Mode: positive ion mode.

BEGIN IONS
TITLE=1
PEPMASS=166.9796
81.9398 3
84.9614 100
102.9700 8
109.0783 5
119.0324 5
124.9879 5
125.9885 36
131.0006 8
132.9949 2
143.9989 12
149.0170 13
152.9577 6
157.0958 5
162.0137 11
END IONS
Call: Reads as iron adduct ion (FeC6H7O2+). It comes off at 7.1 min.

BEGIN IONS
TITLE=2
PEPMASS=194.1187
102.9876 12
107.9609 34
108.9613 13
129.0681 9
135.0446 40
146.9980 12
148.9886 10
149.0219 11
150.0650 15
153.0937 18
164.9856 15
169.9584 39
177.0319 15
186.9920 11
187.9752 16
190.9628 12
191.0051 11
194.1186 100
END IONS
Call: Ion formula probably C11H16NO2+. A better scan would help confirm this. Much of the strong signal is not assigned to this ion. It comes off at 7.1 min.

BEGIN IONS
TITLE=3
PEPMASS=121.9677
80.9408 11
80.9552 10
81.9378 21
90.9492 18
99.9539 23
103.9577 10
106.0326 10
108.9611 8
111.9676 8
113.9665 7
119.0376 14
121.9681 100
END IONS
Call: Reads as inorganic or metal-containing ion. It comes off at 7.1 min.

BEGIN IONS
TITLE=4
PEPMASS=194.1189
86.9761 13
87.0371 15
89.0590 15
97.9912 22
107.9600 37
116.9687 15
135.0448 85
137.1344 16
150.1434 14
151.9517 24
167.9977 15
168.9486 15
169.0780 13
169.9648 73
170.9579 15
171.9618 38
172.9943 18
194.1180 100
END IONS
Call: Ion formula probably C11H16NO2+. A better scan would help confirm this. Much of the strong signal is not assigned to this ion. It comes off at 7.1 min.

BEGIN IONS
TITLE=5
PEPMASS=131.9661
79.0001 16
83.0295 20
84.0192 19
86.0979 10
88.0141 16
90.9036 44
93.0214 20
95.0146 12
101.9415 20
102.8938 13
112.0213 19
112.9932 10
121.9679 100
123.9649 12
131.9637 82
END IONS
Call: Reads as inorganic or metal-containing ion. A better scan would help confirm this. It comes off at 7.1 min.

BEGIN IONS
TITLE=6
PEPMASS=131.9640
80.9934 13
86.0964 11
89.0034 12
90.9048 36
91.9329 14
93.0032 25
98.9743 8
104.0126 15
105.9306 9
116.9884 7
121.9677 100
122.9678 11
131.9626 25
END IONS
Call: Reads as inorganic or metal-containing ion. It comes off at 7.1 min.

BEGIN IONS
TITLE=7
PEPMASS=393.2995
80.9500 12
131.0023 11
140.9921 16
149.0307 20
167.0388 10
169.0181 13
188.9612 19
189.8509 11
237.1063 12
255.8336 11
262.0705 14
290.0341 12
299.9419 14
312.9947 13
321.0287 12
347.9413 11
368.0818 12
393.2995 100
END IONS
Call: Ion formula probably C22H42NaO4+. Another ion of the same compound would help confirm this. Much of the strong signal is not assigned to this ion. It comes off at 7.1 min.

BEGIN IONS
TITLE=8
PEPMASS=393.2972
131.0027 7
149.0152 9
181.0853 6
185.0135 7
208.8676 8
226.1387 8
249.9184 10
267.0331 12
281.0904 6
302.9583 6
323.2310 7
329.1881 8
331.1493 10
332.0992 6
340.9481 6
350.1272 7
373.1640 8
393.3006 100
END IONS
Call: Ion formula probably C22H42NaO4+. Another ion of the same compound would help confirm this. It comes off at 7.2 min.

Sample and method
Acquired on: maXis 4G
Sample: run type: blank
Project: GF vs SPF murine portal peripheral blood
Keywords: blood, mouse, bile acids, portal, peripheral, SPF
